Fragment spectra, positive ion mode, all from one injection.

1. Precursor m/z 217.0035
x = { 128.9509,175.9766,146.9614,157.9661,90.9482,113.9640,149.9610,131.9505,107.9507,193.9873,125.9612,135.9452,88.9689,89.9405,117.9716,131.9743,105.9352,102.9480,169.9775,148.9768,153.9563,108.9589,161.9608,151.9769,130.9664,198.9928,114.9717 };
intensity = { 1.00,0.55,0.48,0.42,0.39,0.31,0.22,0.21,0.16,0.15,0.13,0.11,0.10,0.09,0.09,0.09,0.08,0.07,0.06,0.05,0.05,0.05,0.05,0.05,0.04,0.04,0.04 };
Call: Reads as inorganic or metal-containing ion. tR 6.1 min.

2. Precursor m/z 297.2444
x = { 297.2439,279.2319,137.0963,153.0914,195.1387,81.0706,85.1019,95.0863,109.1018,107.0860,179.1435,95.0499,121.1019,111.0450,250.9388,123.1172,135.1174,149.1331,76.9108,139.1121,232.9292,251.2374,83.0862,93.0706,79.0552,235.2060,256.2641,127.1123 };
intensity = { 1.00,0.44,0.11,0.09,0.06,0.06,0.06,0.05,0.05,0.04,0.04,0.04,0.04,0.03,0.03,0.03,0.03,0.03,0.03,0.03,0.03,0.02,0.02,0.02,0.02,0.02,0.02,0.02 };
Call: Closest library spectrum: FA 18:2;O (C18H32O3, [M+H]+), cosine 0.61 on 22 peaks; too weak to name it. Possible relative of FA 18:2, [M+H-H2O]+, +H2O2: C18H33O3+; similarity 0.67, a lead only. tR 6.4 min.

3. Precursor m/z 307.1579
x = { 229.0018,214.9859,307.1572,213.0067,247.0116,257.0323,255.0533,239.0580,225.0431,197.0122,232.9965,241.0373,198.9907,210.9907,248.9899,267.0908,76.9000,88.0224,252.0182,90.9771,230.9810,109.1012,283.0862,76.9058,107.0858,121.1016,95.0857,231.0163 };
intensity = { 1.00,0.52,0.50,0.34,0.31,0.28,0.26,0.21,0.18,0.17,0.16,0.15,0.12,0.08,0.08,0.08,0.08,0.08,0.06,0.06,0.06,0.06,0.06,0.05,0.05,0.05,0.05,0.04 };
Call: Not annotated. tR 6.7 min.

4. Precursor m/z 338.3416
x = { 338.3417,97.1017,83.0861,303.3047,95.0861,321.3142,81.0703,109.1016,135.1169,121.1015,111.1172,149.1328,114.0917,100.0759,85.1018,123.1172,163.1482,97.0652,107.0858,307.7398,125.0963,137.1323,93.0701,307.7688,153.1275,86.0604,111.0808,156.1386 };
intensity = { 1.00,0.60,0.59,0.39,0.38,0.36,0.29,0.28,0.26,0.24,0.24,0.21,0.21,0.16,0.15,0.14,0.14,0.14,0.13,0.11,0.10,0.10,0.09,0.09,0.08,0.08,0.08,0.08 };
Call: C22H44NO+; most likely C22H43NO as [M+H]+. No structure assigned. Likely class: Fatty Acyls. tR 8.2 min.
Annotated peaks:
- 81.0703 C6H9+
- 83.0861 C6H11+
- 85.1018 C6H13+
- 86.0604 C4H8NO+
- 93.0701 C7H9+
- 95.0861 C7H11+
- 97.0652 C6H9O+
- 97.1017 C7H13+
- 100.0759 C5H10NO+
- 107.0858 C8H11+
- 109.1016 C8H13+
- 111.0808 C7H11O+
- 111.1172 C8H15+
- 114.0917 C6H12NO+
- 121.1015 C9H13+
- 123.1172 C9H15+
- 125.0963 C8H13O+
- 135.1169 C10H15+
- 137.1323 C10H17+
- 149.1328 C11H17+
- 153.1275 C10H17O+
- 156.1386 C9H18NO+
- 163.1482 C12H19+
- 303.3047 C22H39+ (loss of H2O + NH3)
- 338.3417 precursor

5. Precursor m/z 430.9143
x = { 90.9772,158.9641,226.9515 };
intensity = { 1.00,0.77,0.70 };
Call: Reads as salt cluster ion (C6H6O12Na7+). tR 9.0 min.

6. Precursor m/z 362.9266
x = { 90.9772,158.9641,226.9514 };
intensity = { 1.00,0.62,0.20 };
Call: Reads as inorganic or metal-containing ion. tR 9.0 min.

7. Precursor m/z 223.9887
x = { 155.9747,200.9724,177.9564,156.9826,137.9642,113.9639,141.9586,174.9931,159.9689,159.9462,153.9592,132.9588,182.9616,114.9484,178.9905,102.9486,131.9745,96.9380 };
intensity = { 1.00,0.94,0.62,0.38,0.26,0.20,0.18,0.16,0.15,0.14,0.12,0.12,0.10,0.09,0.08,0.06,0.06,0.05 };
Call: Reads as inorganic or metal-containing ion. tR 9.0 min.

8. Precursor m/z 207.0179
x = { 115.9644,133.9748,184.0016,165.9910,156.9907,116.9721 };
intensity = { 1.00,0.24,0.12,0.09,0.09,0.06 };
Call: Reads as inorganic or metal-containing ion. tR 9.0 min.

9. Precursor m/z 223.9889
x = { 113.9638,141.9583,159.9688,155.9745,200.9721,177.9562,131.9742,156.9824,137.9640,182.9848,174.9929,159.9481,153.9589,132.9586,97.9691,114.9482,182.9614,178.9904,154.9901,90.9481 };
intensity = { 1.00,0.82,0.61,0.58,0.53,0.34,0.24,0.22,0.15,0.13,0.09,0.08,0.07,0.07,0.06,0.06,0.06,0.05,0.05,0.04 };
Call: Reads as inorganic or metal-containing ion. tR 9.1 min.

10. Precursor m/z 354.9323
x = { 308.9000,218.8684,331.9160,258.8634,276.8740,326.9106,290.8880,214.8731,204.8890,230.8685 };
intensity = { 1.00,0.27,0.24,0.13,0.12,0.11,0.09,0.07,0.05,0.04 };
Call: Reads as inorganic or metal-containing ion. tR 9.1 min.

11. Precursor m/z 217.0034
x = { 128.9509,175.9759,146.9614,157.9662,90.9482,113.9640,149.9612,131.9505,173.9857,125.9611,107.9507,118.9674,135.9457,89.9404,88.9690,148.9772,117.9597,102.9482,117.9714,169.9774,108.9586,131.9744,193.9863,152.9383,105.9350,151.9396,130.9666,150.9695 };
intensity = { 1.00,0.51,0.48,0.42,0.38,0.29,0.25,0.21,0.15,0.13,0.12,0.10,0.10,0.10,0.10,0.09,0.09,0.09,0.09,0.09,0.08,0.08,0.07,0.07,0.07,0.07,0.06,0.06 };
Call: Reads as inorganic or metal-containing ion. tR 9.1 min.

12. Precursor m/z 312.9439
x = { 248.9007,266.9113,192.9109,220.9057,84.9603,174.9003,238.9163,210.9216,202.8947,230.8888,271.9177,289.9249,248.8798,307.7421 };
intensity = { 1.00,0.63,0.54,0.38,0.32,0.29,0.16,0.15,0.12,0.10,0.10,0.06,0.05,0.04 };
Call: Reads as inorganic or metal-containing ion. tR 9.1 min.

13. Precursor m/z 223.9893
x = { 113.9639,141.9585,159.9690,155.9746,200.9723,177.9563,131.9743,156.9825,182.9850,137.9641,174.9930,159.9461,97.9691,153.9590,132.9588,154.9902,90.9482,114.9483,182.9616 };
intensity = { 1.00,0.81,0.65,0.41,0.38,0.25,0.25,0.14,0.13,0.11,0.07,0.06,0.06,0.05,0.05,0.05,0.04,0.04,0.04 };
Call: Reads as inorganic or metal-containing ion. tR 9.2 min.

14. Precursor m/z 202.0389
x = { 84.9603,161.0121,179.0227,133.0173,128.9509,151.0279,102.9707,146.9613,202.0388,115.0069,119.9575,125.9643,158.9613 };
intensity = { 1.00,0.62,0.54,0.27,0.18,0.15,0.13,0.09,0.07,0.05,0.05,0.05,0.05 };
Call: Reads as calcium adduct ion (CaC6H12NO4+). tR 9.2 min.

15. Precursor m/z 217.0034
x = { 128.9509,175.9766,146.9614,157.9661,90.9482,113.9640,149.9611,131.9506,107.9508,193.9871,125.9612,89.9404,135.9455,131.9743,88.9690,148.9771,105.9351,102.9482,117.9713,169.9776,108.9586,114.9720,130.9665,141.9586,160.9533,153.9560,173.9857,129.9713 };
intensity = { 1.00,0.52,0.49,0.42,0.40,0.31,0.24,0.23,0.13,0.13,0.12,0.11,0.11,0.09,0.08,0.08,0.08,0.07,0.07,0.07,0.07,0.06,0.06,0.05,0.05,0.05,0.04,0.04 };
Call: Reads as inorganic or metal-containing ion. tR 9.2 min.

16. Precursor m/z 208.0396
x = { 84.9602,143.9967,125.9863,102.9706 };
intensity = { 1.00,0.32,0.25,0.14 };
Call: Reads as calcium adduct ion (CaC7H10N3O2+). tR 9.2 min.

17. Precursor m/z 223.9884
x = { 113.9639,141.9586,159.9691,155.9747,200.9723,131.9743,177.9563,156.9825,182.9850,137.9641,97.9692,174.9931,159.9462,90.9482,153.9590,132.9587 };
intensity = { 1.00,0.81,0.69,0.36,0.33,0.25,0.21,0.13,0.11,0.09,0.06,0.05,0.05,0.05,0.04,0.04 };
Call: Reads as inorganic or metal-containing ion. tR 9.2 min.

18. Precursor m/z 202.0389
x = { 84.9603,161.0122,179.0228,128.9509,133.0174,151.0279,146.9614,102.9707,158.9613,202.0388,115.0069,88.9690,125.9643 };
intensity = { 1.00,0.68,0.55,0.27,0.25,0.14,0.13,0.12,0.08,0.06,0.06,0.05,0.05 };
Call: Reads as calcium adduct ion (CaC6H12NO4+). tR 9.2 min.

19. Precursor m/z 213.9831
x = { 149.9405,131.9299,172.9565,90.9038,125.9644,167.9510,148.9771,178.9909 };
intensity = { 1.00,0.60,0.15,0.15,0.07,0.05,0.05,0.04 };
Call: Reads as inorganic or metal-containing ion. tR 9.3 min.

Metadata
Sample origin: Pseudomonas chlororaphis
MS platform: Q-Exactive
Study design: Non-targeted MS/MS screening of three Pseudomonas isolates from agricultural soils that produce surfactant molecules. Cultures of each strain were analysed, apparently at different conditions or extraction types, alongside blanks and a QC.
Strain: SMMP3
Title: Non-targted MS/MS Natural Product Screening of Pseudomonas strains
